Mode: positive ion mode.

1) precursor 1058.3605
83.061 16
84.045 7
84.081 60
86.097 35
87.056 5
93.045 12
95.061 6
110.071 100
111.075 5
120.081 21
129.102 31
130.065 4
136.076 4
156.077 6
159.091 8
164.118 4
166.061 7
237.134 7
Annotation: By mass alone: 159.091 C10H11N2+, 156.077 C6H10N3O2+, 120.081 C8H10N+, 110.071 C5H8N3+, 95.061 C5H7N2+, 93.045 C5H5N2+, 86.097 C5H12N+, 84.081 C5H10N+, 84.045 C4H6NO+, 83.061 C4H7N2+. It comes off at 151 s.

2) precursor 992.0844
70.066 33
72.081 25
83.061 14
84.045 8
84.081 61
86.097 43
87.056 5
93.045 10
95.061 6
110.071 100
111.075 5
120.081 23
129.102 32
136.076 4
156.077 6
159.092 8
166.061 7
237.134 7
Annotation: By mass alone: 159.092 C10H11N2+, 156.077 C6H10N3O2+, 120.081 C8H10N+, 110.071 C5H8N3+, 95.061 C5H7N2+, 93.045 C5H5N2+, 87.056 C3H7N2O+, 86.097 C5H12N+, 84.081 C5H10N+, 84.045 C4H6NO+, 83.061 C4H7N2+, 72.081 C4H10N+, 70.066 C4H8N+. It comes off at 152 s.

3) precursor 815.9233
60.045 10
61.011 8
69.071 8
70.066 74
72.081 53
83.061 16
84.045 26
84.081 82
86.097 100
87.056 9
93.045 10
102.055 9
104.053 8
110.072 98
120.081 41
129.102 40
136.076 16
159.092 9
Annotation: By mass alone: 159.092 C10H11N2+, 120.081 C8H10N+, 110.072 C5H8N3+, 102.055 C4H8NO2+, 93.045 C5H5N2+, 87.056 C3H7N2O+, 86.097 C5H12N+, 84.081 C5H10N+, 84.045 C4H6NO+, 83.061 C4H7N2+, 72.081 C4H10N+, 70.066 C4H8N+, 69.071 C5H9+, 60.045 C2H6NO+. It comes off at 154 s.

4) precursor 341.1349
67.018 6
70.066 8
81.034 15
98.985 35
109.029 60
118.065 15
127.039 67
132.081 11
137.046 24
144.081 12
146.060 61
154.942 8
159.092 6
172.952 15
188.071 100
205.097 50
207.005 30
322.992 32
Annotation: By mass alone: 159.092 C10H11N2+, 144.081 C10H10N+, 132.081 C9H10N+, 118.065 C8H8N+, 109.029 C6H5O2+, 81.034 C5H5O+, 70.066 C4H8N+, 67.018 C4H3O+. It comes off at 51 s.

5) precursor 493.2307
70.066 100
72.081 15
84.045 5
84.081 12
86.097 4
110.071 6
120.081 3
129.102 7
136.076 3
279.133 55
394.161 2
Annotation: By mass alone: 110.071 C5H8N3+, 84.081 C5H10N+, 72.081 C4H10N+, 70.066 C4H8N+. It comes off at 125 s.

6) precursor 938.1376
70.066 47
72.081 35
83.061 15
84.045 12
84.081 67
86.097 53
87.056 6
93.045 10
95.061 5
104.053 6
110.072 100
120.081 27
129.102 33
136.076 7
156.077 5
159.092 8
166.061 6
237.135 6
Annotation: By mass alone: 159.092 C10H11N2+, 156.077 C6H10N3O2+, 120.081 C8H10N+, 110.072 C5H8N3+, 95.061 C5H7N2+, 93.045 C5H5N2+, 87.056 C3H7N2O+, 86.097 C5H12N+, 84.081 C5H10N+, 84.045 C4H6NO+, 83.061 C4H7N2+, 72.081 C4H10N+, 70.066 C4H8N+. It comes off at 148 s.

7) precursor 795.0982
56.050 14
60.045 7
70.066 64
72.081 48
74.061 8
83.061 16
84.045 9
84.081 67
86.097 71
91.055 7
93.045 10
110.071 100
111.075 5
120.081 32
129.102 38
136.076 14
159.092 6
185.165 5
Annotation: By mass alone: 159.092 C10H11N2+, 120.081 C8H10N+, 110.071 C5H8N3+, 93.045 C5H5N2+, 91.055 C7H7+, 86.097 C5H12N+, 84.081 C5H10N+, 84.045 C4H6NO+, 83.061 C4H7N2+, 74.061 C3H8NO+, 72.081 C4H10N+, 70.066 C4H8N+, 60.045 C2H6NO+, 56.050 C3H6N+. It comes off at 146 s.

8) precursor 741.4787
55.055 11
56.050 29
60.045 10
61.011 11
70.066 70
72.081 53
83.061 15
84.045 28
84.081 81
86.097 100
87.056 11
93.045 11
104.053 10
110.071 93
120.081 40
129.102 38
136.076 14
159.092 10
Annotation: By mass alone: 159.092 C10H11N2+, 120.081 C8H10N+, 110.071 C5H8N3+, 93.045 C5H5N2+, 87.056 C3H7N2O+, 86.097 C5H12N+, 84.081 C5H10N+, 84.045 C4H6NO+, 83.061 C4H7N2+, 72.081 C4H10N+, 70.066 C4H8N+, 60.045 C2H6NO+, 56.050 C3H6N+, 55.055 C4H7+. It comes off at 151 s.

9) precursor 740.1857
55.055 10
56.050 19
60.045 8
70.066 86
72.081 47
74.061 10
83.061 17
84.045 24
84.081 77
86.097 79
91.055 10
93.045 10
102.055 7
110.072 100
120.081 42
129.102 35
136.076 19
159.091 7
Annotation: By mass alone: 159.091 C10H11N2+, 120.081 C8H10N+, 110.072 C5H8N3+, 102.055 C4H8NO2+, 93.045 C5H5N2+, 91.055 C7H7+, 86.097 C5H12N+, 84.081 C5H10N+, 84.045 C4H6NO+, 83.061 C4H7N2+, 74.061 C3H8NO+, 72.081 C4H10N+, 70.066 C4H8N+, 60.045 C2H6NO+, 56.050 C3H6N+, 55.055 C4H7+. It comes off at 146 s.

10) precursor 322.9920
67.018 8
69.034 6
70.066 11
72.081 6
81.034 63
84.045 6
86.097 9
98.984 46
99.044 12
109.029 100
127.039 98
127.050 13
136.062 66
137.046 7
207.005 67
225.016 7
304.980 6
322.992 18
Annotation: By mass alone: 127.050 C5H7N2O2+, 99.044 C5H7O2+, 86.097 C5H12N+, 84.045 C4H6NO+, 81.034 C5H5O+, 72.081 C4H10N+, 70.066 C4H8N+, 69.034 C4H5O+, 67.018 C4H3O+. It comes off at 93 s.

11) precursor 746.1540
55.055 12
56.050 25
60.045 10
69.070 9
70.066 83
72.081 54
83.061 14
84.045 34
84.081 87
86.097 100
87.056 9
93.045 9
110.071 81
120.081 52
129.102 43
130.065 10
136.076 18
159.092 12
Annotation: By mass alone: 159.092 C10H11N2+, 130.065 C9H8N+, 120.081 C8H10N+, 110.071 C5H8N3+, 93.045 C5H5N2+, 87.056 C3H7N2O+, 86.097 C5H12N+, 84.081 C5H10N+, 84.045 C4H6NO+, 83.061 C4H7N2+, 72.081 C4H10N+, 70.066 C4H8N+, 69.070 C5H9+, 60.045 C2H6NO+, 56.050 C3H6N+, 55.055 C4H7+. It comes off at 154 s.

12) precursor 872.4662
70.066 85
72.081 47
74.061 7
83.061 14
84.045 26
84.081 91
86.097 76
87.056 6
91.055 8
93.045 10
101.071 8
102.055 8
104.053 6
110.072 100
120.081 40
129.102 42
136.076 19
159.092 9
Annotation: By mass alone: 159.092 C10H11N2+, 120.081 C8H10N+, 110.072 C5H8N3+, 102.055 C4H8NO2+, 101.071 C4H9N2O+, 93.045 C5H5N2+, 91.055 C7H7+, 87.056 C3H7N2O+, 86.097 C5H12N+, 84.081 C5H10N+, 84.045 C4H6NO+, 83.061 C4H7N2+, 74.061 C3H8NO+, 72.081 C4H10N+, 70.066 C4H8N+. It comes off at 148 s.

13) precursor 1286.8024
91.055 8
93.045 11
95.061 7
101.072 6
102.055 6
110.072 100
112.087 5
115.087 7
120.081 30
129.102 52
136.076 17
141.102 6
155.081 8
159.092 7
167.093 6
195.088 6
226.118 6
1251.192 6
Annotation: By mass alone: 159.092 C10H11N2+, 120.081 C8H10N+, 115.087 C5H11N2O+, 112.087 C5H10N3+, 110.072 C5H8N3+, 102.055 C4H8NO2+, 101.072 C4H9N2O+, 95.061 C5H7N2+, 93.045 C5H5N2+, 91.055 C7H7+. It comes off at 143 s.

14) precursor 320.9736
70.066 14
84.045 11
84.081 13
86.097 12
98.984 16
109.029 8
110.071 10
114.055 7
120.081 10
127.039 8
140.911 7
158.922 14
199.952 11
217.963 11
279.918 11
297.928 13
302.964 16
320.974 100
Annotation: Neutral losses: H2O to 302.964, C6H10O5 to 158.922, C6H12O6 to 140.911. By mass alone: 120.081 C8H10N+, 114.055 C5H8NO2+, 110.071 C5H8N3+, 86.097 C5H12N+, 84.081 C5H10N+, 84.045 C4H6NO+, 70.066 C4H8N+. It comes off at 33 s.

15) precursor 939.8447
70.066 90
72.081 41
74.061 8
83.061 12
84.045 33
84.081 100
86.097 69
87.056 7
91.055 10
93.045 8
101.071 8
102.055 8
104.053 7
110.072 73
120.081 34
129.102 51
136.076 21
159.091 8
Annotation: By mass alone: 159.091 C10H11N2+, 120.081 C8H10N+, 110.072 C5H8N3+, 102.055 C4H8NO2+, 101.071 C4H9N2O+, 93.045 C5H5N2+, 91.055 C7H7+, 87.056 C3H7N2O+, 86.097 C5H12N+, 84.081 C5H10N+, 84.045 C4H6NO+, 83.061 C4H7N2+, 74.061 C3H8NO+, 72.081 C4H10N+, 70.066 C4H8N+. It comes off at 146 s.

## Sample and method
Source: Golden Syrian hamster
Mass spectrometer: Q Exactive Plus
Method: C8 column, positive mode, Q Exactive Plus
Health: uninfected
Treatment: antibiotics
Material: spleen
Data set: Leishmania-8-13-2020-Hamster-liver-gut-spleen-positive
